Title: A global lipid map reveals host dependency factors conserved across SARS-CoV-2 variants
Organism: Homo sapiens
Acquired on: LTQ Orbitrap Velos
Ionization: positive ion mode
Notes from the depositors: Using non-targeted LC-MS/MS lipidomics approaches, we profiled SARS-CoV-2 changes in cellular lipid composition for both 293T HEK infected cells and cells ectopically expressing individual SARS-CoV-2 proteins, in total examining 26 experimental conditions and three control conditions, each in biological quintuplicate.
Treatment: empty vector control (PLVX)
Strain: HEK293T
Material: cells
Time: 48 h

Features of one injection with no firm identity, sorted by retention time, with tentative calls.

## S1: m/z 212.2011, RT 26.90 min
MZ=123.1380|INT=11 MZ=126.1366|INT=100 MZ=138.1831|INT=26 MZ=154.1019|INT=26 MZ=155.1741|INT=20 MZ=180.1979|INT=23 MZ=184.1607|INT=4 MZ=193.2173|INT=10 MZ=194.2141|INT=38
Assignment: Tentative composition C13H26NO+. Much of the strong signal is not assigned to this ion.

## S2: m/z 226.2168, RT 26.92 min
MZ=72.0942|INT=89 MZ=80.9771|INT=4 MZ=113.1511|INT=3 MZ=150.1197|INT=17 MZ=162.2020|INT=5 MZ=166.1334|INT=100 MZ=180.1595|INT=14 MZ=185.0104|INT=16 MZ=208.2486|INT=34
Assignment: Tentative composition C14H28NO+. A better scan would help confirm this. Much of the strong signal is not assigned to this ion.

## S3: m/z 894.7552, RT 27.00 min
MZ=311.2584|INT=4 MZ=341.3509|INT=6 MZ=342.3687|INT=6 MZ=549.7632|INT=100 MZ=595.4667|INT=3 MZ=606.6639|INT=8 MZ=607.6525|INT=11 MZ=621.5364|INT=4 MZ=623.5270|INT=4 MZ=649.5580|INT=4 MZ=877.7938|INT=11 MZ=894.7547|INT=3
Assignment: Tentative composition C57H100NO6+. Much of the strong signal is not assigned to this ion.

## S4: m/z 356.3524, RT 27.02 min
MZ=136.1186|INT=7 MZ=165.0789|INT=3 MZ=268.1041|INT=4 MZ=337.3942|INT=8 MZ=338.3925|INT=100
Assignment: Tentative composition C22H46NO2+. Much of the strong signal is not assigned to this ion.

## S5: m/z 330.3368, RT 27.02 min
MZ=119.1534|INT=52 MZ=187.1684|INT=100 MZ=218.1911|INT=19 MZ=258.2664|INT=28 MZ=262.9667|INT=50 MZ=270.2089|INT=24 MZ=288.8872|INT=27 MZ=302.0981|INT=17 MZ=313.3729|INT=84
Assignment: Tentative composition C20H44NO2+. Much of the strong signal is not assigned to this ion.

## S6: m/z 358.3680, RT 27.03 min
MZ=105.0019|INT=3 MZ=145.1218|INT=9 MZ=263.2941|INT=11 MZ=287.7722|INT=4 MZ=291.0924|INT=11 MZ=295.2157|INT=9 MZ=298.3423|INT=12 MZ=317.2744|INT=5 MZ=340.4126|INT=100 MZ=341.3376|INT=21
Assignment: Ion formula C22H48NO2+; adduct and structure open.

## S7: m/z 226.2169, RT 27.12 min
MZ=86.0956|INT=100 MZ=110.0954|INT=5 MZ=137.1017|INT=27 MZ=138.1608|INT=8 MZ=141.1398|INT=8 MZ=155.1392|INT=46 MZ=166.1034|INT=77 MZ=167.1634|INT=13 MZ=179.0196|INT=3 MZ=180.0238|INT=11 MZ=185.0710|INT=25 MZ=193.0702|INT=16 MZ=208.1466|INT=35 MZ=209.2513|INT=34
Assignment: Tentative composition C14H28NO+. Much of the strong signal is not assigned to this ion.

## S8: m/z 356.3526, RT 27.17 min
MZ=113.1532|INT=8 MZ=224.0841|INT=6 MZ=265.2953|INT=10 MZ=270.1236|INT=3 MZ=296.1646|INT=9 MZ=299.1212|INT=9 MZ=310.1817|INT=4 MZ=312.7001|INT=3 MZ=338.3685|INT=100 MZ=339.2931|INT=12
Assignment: Ion formula C22H46NO2+; adduct and structure open. Much of the strong signal is not assigned to this ion.

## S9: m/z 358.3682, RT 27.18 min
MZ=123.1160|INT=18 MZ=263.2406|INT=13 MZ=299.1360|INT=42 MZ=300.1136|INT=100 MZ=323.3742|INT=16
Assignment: Ion formula C22H48NO2+; adduct and structure open.

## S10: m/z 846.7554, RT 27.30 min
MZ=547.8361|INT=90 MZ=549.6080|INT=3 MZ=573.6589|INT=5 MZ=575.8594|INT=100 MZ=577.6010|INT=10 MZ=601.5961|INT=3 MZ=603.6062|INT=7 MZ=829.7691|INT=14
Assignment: Tentative composition C53H100NO6+. Much of the strong signal is not assigned to this ion.

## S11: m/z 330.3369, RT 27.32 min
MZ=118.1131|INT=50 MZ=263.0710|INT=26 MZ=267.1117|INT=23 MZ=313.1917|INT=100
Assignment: Tentative composition C20H44NO2+.

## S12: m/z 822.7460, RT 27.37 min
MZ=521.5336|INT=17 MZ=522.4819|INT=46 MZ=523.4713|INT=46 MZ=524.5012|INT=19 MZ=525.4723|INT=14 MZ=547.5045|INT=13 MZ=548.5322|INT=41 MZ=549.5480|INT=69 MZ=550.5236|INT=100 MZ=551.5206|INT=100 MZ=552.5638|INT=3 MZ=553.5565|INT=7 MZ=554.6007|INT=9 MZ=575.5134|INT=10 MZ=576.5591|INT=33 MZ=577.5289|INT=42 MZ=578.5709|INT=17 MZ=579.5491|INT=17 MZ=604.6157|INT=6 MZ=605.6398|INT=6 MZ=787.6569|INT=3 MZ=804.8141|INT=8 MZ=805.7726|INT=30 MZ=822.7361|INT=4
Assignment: Tentative composition C51H98NO6+. The selected precursor is its M+2 isotope peak.

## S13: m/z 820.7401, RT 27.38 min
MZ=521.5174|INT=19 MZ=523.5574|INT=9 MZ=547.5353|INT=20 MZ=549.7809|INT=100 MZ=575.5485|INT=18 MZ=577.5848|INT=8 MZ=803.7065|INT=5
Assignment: Ion formula C51H98NO6+; adduct and structure open. A better scan would help confirm this. Much of the strong signal is not assigned to this ion.

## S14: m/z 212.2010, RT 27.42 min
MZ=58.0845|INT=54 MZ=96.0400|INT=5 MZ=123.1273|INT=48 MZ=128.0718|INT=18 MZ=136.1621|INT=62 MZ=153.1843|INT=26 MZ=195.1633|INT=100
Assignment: Tentative composition C13H26NO+. Much of the strong signal is not assigned to this ion.

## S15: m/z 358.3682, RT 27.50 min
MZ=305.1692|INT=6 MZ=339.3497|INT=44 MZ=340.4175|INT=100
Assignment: Ion formula C22H48NO2+; adduct and structure open.

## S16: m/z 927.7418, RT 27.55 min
MZ=351.2573|INT=14 MZ=577.5372|INT=13 MZ=599.5193|INT=100(C43H67O+) MZ=623.5302|INT=5 MZ=643.5359|INT=10 MZ=645.5091|INT=89 MZ=649.6025|INT=6 MZ=671.5302|INT=99 MZ=672.1631|INT=4 MZ=673.6537|INT=5
Assignment: Tentative composition C59H100NaO6+.

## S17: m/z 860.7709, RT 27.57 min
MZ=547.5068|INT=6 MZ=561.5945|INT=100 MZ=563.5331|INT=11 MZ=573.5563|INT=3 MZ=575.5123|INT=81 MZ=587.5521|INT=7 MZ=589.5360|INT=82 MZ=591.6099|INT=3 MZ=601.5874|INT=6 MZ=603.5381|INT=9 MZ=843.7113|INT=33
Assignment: Ion formula C54H102NO6+; adduct and structure open.

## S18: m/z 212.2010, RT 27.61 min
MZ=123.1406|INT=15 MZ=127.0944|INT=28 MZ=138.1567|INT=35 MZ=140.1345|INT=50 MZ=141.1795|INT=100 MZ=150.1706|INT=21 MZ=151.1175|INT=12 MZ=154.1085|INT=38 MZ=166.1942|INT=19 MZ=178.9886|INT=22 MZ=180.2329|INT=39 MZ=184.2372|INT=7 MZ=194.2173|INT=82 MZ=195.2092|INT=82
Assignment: Tentative composition C13H26NO+. Much of the strong signal is not assigned to this ion.

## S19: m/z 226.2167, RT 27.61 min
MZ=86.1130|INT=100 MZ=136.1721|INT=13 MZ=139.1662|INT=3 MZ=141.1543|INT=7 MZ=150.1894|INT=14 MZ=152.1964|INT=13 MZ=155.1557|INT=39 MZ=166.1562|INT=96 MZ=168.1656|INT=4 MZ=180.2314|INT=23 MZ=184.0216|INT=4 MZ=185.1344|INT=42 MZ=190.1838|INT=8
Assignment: Tentative composition C14H28NO+. A better scan would help confirm this. Much of the strong signal is not assigned to this ion.
